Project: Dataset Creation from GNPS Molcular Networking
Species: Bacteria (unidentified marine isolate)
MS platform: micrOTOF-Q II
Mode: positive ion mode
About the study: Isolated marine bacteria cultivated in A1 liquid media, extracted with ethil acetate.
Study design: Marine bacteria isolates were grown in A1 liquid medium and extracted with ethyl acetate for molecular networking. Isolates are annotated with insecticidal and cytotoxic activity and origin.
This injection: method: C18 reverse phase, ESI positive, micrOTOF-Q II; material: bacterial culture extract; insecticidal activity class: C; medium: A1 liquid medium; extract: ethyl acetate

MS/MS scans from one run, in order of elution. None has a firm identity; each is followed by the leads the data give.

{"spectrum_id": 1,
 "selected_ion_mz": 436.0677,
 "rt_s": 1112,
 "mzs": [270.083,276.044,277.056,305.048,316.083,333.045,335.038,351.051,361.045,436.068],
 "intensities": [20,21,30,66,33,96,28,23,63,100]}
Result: Candidate ion formulas, none certain: C19H18NO9S+ (score 0.14, explains 85%). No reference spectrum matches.

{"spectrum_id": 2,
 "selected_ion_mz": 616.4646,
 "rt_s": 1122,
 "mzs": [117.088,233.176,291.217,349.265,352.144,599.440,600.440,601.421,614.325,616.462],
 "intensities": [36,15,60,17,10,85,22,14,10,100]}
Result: Losses from the precursor: NH3 to 599.440. Candidate ion formulas, none certain: C36H62N3O5+ (score 0.28, explains 80%). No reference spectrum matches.

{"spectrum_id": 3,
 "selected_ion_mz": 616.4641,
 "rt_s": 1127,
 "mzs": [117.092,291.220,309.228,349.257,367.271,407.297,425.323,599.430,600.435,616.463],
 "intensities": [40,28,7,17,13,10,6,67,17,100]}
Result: Losses from the precursor: NH3 to 599.430. By mass alone: 117.092 C6H13O2+. Formula: undetermined. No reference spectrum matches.

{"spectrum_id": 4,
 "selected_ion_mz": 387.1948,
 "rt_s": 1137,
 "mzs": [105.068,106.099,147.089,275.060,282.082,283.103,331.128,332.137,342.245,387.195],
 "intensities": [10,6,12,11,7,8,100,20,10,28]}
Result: Losses from the precursor: C4H8 to 331.128. By mass alone: 106.099 C3H12N3O+. Formula: undetermined. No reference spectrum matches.

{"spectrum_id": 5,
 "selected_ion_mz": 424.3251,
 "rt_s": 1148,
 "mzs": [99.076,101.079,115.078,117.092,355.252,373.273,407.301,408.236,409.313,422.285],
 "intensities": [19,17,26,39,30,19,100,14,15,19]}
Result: By mass alone: 117.092 C6H13O2+. Formula: undetermined. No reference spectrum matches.

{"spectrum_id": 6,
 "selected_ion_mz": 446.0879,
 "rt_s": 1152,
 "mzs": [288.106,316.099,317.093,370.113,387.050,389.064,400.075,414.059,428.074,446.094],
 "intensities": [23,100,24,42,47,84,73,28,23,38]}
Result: Losses from the precursor: H2O to 428.074, CH4O to 414.059. Candidate ion formulas, none certain: C16H20N3O10S+ (score 0.36, explains 83%). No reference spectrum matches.

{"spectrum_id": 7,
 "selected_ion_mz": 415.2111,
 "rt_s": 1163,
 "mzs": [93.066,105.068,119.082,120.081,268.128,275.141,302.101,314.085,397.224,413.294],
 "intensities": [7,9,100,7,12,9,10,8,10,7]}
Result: Composition C22H32NaO6+; not identified further. This scan alone may not settle the call. Confidence 0.90.
Peak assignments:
  275.141: C20H19O+

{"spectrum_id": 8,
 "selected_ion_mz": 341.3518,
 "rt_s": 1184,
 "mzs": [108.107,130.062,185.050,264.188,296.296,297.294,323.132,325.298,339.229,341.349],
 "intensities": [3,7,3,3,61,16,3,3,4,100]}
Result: Tentatively N-[3-(dimethylamino)propyl]hexadecanamide, CCCCCCCCCCCCCCCC(=O)NCCCN(C)C or a related isomer (C21H44N2O, [M+H]+). This scan alone may not settle the call. Confidence 0.68.
Peak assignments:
  296.296: C19H38NO+ (loss of C2H7N)
  341.349: C21H45N2O+ precursor
Candidates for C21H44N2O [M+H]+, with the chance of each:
  N-[3-(dimethylamino)propyl]hexadecanamide, CCCCCCCCCCCCCCCC(=O)NCCCN(C)C (68%)
  something else (32%)

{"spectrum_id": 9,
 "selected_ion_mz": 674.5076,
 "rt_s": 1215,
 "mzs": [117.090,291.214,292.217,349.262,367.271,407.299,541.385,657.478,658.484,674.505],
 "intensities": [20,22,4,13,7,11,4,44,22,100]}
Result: Losses from the precursor: NH3 to 657.478. Candidate ion formulas, none certain: C39H68N3O6+ (score 0.32, explains 94%). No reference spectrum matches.

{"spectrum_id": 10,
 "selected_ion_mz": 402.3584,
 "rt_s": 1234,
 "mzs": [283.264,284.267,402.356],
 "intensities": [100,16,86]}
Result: Tentatively 2-hexadecanoyloxyethyl-bis(2-hydroxyethyl)-methylazanium, CCCCCCCCCCCCCCCC(=O)OCC[N+](C)(CCO)CCO or a related isomer (C23H48NO4, [M]+). This scan alone may not settle the call. Confidence 0.58.
Peak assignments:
  283.264: C18H35O2+
  402.356: C23H48NO4+ precursor
Candidates, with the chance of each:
  2-hexadecanoyloxyethyl-bis(2-hydroxyethyl)-methylazanium, CCCCCCCCCCCCCCCC(=O)OCC[N+](C)(CCO)CCO as [M]+ (58%)
  2-[2-[2-(methylamino)ethoxy]ethoxy]ethyl hexadecanoate, CCCCCCCCCCCCCCCC(=O)OCCOCCOCCNC as [M+H]+ (3%)
  something else (39%)

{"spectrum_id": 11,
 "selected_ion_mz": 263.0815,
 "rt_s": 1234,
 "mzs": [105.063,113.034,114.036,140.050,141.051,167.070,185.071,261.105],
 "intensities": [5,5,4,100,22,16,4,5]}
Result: Candidate ion formulas, none certain: C8H15N4O4S+ (score 0.09, explains 79%). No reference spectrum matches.

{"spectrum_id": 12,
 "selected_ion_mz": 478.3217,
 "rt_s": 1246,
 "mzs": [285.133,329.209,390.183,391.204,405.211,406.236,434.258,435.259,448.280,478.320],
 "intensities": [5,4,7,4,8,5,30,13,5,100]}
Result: C33H40N3+; most likely C33H39N3 as [M+H]+. No structure assigned. Confidence 0.81.
Peak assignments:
  434.258: C30H32N3+ (loss of C3H8)
  478.320: C33H40N3+ precursor
Candidates, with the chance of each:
  CCN=C1C=CC(=C(c2ccc(N(CC)CC)cc2)c2ccc(N(CC)CC)cc2)c2ccccc21 as [M+H]+ (38%)
  cascade blue, CCNc1cc(C(=C2C=CC(=[N+](CC)CC)C=C2)c2ccc(N(CC)CC)cc2)cc2ccccc12 as [M]+ (18%)
  something else (44%)

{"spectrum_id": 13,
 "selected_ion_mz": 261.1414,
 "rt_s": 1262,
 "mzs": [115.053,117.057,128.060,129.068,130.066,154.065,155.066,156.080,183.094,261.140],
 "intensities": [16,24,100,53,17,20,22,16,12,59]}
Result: Tentatively 2,5-dibenzylpyrazine, c1ccc(Cc2cnc(Cc3ccccc3)cn2)cc1 or a related isomer (C18H16N2, [M+H]+). Confidence 0.55.
Peak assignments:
  115.053: C9H7+
  129.068: C10H9+
  154.065: C11H8N+
  156.080: C11H10N+
  261.140: C18H17N2+ precursor
Candidates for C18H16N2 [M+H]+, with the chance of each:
  2,5-dibenzylpyrazine, c1ccc(Cc2cnc(Cc3ccccc3)cn2)cc1 (35%)
  4,6-dibenzylpyrimidine, c1ccc(Cc2cc(Cc3ccccc3)ncn2)cc1 (4%)
  something else (61%)

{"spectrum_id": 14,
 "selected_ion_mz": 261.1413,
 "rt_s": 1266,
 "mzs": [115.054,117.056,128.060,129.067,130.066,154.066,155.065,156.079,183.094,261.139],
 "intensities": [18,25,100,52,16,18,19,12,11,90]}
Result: Tentatively 2,5-dibenzylpyrazine, c1ccc(Cc2cnc(Cc3ccccc3)cn2)cc1 or a related isomer (C18H16N2, [M+H]+). Confidence 0.55.
Peak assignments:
  115.054: C9H7+
  154.066: C11H8N+
  156.079: C11H10N+
  261.139: C18H17N2+ precursor
Candidates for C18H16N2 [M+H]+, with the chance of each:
  2,5-dibenzylpyrazine, c1ccc(Cc2cnc(Cc3ccccc3)cn2)cc1 (35%)
  4,6-dibenzylpyrimidine, c1ccc(Cc2cc(Cc3ccccc3)ncn2)cc1 (4%)
  something else (61%)

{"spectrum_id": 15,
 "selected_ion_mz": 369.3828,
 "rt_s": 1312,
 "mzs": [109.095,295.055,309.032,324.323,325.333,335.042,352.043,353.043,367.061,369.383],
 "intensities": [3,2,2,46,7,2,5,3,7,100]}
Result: Likely Stearamidopropyl dimethylamine, CCCCCCCCCCCCCCCCCC(=O)NCCCN(C)C or a close isomer (C23H48N2O, [M+H]+). Class: Fatty Acyls. This scan alone may not settle the call. Confidence 0.76.
Peak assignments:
  324.323: C21H42NO+ (loss of C2H7N)
  369.383: C23H49N2O+ precursor
Candidates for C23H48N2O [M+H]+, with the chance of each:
  Stearamidopropyl dimethylamine, CCCCCCCCCCCCCCCCCC(=O)NCCCN(C)C (76%)
  something else (24%)
